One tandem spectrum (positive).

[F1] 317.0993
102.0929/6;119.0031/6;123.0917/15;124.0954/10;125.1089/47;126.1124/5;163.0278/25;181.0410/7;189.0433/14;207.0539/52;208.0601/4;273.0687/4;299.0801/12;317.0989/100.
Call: Composition C12H22KO7+; not identified further. Another ion of the same compound would help confirm this. Some main peaks are unassigned, so the spectrum may be mixed. tR 2.2 min.

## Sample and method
Species: Homo sapiens
Acquired on: Q Exactive
Study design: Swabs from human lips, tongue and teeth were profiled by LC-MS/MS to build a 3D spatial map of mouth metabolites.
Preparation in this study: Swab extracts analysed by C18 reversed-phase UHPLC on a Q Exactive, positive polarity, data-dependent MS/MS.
Material: mouth swab
Method: C18 RP-UHPLC, Q Exactive, positive mode
Study: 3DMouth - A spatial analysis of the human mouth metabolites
